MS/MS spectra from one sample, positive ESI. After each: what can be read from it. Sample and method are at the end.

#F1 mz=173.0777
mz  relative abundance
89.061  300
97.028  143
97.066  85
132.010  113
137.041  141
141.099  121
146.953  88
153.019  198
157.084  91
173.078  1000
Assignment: Ion formula probably C6H14NaO4+. This scan alone may not settle the call. Eluted at 95 s.

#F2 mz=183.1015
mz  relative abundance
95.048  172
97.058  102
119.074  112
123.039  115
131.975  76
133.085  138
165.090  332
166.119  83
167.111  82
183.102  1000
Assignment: Ion C10H15O3+, likely [M+H]+ of C10H14O3; structure open. Eluted at 121 s.
Peak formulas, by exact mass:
95.048 C6H7O+ loss of C4H8O2
133.085 C6H13O3+ loss of C4H2
165.090 C10H13O2+ loss of H2O
183.102 C10H15O3+ precursor
Ranked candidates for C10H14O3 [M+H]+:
9% Xylariolide E, CCC(O)Cc1ccc(=O)oc1C
7% Xylariolide F, Cc1oc(=O)ccc1CCC(C)O
5% 3-hydroxy-1-(2H-pyran-5-yl)pentan-2-one, CCC(O)C(=O)CC1=COCC=C1
79% something else

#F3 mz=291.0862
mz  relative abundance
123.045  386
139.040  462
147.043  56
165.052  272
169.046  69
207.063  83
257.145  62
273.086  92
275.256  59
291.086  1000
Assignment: Ion C15H15O6+, likely [M+H]+ of C15H14O6; structure open. This scan alone may not settle the call. Eluted at 123 s.
Peak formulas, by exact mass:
123.045 C7H7O2+
139.040 C7H7O3+
147.043 C9H7O2+
291.086 C15H15O6+ precursor
Ranked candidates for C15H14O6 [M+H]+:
23% epicatechin, Oc1cc(O)c2c(c1)OC(c1ccc(O)c(O)c1)C(O)C2
4% 3`,4,4`,5,7-Pentahydroxyflavan, Oc1cc(O)c2c(c1)OC(c1ccc(O)c(O)c1)CC2O
3% Oc1cc(C2Oc3cccc(O)c3CC2O)cc(O)c1O
70% something else

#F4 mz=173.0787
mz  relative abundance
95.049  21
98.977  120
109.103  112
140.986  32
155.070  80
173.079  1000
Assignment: Ion formula probably C6H14NaO4+. This scan alone may not settle the call. Eluted at 94 s.

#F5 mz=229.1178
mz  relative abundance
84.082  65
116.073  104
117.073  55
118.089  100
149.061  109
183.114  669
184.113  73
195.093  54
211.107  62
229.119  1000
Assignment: Ion C10H17N2O4+, likely [M+H]+ of C10H16N2O4; structure open. Likely class: Carboxylic acids and derivatives. Eluted at 93 s.
Peak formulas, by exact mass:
183.114 C9H15N2O2+ loss of CH2O2
211.107 C10H15N2O3+ loss of H2O
229.119 C10H17N2O4+ precursor

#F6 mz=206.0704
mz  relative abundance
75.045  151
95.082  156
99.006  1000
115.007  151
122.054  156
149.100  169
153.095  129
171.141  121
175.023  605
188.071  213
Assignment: Losses from the precursor: C3H9NO2 to 115.007. Low-mass fragments fit 75.045 C3H7O2+. Eluted at 99 s.

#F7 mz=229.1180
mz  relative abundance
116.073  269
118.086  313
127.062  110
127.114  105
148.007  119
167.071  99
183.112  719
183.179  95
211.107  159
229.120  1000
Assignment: Losses from the precursor: H2O to 211.107, CH2O2 to 183.112. Low-mass fragments fit 118.086 C5H12NO2+. Eluted at 90 s.

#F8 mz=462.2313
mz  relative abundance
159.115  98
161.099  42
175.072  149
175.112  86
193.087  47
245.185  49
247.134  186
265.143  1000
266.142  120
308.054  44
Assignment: Ion formula probably C21H36NO10+. Eluted at 126 s.
Peak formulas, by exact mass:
175.112 C12H15O+
193.087 C11H13O3+
247.134 C15H19O3+
265.143 C15H21O4+

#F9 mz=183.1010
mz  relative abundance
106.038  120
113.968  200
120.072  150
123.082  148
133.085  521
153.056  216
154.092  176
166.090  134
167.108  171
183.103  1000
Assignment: Composition C10H15O3+; not identified further. This scan alone may not settle the call. Eluted at 124 s.

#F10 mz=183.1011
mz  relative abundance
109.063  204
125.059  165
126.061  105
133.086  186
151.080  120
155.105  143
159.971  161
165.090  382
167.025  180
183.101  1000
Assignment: Ion C10H15O3+, likely [M+H]+ of C10H14O3; structure open. Eluted at 114 s.

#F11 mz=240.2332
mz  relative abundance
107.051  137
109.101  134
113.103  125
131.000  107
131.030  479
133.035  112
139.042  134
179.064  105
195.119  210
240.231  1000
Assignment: Ion formula probably C15H30NO+. This scan alone may not settle the call. Eluted at 104 s.

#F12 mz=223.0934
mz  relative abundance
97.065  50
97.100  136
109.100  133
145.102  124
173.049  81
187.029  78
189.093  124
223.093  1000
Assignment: Ion formula probably C10H16NaO4+. This scan alone may not settle the call. Eluted at 122 s.

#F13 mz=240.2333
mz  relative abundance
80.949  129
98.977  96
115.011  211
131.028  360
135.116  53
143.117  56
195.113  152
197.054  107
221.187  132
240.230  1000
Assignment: Ion formula probably C15H30NO+. This scan alone may not settle the call. Eluted at 103 s.

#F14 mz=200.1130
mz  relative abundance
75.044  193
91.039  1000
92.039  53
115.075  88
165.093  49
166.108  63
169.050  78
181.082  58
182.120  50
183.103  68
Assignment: Ion C6H18NO6+, likely [M+NH4]+ of C6H14O6; structure open. This scan alone may not settle the call. Eluted at 119 s.
Peak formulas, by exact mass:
75.044 C3H7O2+
91.039 C3H7O3+
Ranked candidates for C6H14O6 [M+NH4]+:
13% dimethoxymethylperoxy(dimethoxy)methane, COC(OC)OOC(OC)OC
10% 2-hydroperoxy-2-(2-hydroperoxypropan-2-ylperoxy)propane, CC(C)(OO)OOC(C)(C)OO
77% something else

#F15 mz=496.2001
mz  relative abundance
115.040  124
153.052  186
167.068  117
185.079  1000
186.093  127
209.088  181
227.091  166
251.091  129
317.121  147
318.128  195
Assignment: Tentatively COc1cc(OC2OC(COC3OCC(O)C(O)C3O)C(O)C(O)C2O)cc(OC)c1OC or a related isomer (C20H30O13, [M+NH4]+). Eluted at 116 s.
Peak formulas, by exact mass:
185.079 C9H13O4+
227.091 C11H15O5+
251.091 C13H15O5+
317.121 C14H21O8+

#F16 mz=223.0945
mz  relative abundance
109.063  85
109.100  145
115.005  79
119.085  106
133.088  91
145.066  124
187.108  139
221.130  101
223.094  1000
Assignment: Composition C10H16NaO4+; not identified further. This scan alone may not settle the call. Eluted at 122 s.

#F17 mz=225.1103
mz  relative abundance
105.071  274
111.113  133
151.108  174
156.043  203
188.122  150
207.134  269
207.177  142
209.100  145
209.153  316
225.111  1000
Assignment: Ion formula probably C12H17O4+. This scan alone may not settle the call. Eluted at 111 s.

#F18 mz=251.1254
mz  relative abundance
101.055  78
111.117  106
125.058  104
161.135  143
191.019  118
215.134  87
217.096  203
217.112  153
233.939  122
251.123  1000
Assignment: Ion formula probably C12H20NaO4+. This scan alone may not settle the call. Eluted at 129 s.

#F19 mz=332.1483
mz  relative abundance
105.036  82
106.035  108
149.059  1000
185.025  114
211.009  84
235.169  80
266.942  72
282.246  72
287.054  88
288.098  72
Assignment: Ion formula probably C18H22NO5+. Eluted at 103 s.
Peak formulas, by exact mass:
149.059 C9H9O2+

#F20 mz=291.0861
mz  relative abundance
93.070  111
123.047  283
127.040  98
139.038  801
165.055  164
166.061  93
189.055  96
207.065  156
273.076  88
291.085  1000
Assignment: [M+H]+ of C15H14O6, probably epicatechin, Oc1cc(O)c2c(c1)OC(c1ccc(O)c(O)c1)C(O)C2. Likely class: Flavonoids. Eluted at 121 s.
Peak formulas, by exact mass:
93.070 C7H9+
127.040 C6H7O3+
139.038 C7H7O3+
165.055 C9H9O3+
189.055 C11H9O3+
207.065 C11H11O4+ loss of C4H4O2
273.076 C15H13O5+ loss of H2O
291.085 C15H15O6+ precursor
Ranked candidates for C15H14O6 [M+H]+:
79% epicatechin, Oc1cc(O)c2c(c1)OC(c1ccc(O)c(O)c1)C(O)C2
21% something else

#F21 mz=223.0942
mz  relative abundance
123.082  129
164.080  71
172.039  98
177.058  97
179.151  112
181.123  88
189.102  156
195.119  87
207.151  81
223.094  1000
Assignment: Ion formula probably C10H16NaO4+. This scan alone may not settle the call. Eluted at 117 s.

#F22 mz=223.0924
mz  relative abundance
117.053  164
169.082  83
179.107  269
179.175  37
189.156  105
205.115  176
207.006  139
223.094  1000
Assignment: Ion formula probably C10H16NaO4+. This scan alone may not settle the call. Eluted at 111 s.

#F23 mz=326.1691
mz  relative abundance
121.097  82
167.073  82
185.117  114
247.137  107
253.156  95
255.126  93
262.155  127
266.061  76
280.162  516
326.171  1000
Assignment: Ion formula probably C15H24N3O5+. This scan alone may not settle the call. Eluted at 123 s.

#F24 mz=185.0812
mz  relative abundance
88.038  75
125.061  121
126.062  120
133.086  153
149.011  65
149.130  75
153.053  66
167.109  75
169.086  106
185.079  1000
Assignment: Composition C9H13O4+; not identified further. This scan alone may not settle the call. Eluted at 131 s.

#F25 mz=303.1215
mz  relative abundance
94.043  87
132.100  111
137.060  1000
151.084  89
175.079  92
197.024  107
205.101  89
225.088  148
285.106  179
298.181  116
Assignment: Ion C17H19O5+, likely [M+H]+ of C17H18O5; structure open. Eluted at 128 s.
Peak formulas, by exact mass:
137.060 C8H9O2+
205.101 C16H13+ loss of CH6O5

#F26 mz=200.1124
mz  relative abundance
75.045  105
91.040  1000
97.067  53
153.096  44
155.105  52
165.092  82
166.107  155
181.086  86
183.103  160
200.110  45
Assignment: Ion C6H18NO6+, likely [M+NH4]+ of C6H14O6; structure open. This scan alone may not settle the call. Eluted at 118 s.
Peak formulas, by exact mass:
75.045 C3H7O2+
91.040 C3H7O3+
200.110 C6H18NO6+ precursor
Ranked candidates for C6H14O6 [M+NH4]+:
13% dimethoxymethylperoxy(dimethoxy)methane, COC(OC)OOC(OC)OC
10% 2-hydroperoxy-2-(2-hydroperoxypropan-2-ylperoxy)propane, CC(C)(OO)OOC(C)(C)OO
77% something else

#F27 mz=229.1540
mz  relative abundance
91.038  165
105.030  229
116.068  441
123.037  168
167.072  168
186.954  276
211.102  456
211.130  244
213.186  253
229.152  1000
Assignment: Low-mass fragments fit 91.038 C3H7O3+. Eluted at 106 s.

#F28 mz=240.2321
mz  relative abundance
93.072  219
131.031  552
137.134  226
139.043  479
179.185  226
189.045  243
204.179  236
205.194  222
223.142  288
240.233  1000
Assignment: Ion formula probably C15H30NO+. This scan alone may not settle the call. Much of the strong signal is not assigned to this ion. Eluted at 119 s.

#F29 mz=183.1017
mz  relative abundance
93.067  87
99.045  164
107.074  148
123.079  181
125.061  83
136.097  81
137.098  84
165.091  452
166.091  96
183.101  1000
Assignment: Ion C10H15O3+, likely [M+H]+ of C10H14O3; structure open. Eluted at 122 s.

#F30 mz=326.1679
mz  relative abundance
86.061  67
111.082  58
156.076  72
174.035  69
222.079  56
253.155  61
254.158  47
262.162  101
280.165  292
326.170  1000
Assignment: Ion formula probably C15H24N3O5+. This scan alone may not settle the call. Eluted at 124 s.
Peak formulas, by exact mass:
86.061 C4H8NO+
156.076 C6H10N3O2+
253.155 C13H21N2O3+ loss of C2H3NO2
280.165 C14H22N3O3+ loss of CH2O2
326.170 C15H24N3O5+ precursor
Ranked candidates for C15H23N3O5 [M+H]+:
13% O=C(O)CCCCCCCC(=O)NC(Cc1cnc[nH]1)C(=O)O (in silico)
87% something else

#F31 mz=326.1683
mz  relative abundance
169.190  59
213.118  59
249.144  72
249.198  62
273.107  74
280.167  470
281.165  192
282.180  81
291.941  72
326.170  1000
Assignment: Ion formula probably C15H24N3O5+. This scan alone may not settle the call. Eluted at 125 s.

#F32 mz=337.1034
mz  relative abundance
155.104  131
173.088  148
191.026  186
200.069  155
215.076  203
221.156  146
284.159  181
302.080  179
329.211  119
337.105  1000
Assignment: Ion formula probably C18H18NaO5+. This ion alone may not settle the call. Eluted at 107 s.

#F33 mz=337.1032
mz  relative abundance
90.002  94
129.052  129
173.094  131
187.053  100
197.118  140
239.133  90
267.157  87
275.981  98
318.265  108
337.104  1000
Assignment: Composition C18H18NaO5+; not identified further. This ion alone may not settle the call. Eluted at 123 s.

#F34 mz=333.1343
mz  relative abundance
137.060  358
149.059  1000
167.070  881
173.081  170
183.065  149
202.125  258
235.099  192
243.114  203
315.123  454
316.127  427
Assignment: Ion formula probably C18H21O6+. Eluted at 129 s.
Peak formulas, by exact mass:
137.060 C8H9O2+
149.059 C9H9O2+
167.070 C9H11O3+
173.081 C8H13O4+
183.065 C9H11O4+
315.123 C18H19O5+ loss of H2O

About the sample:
Organism: Homo sapiens
MS platform: maXis
Preparation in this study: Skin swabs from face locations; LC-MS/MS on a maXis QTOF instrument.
Time: day 1, 24 hours after first use
Material: facial skin swab
Treatment: Colgate facial cleanser
Study: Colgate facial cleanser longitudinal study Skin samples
Tags: Facial cleanser, skin, temporal
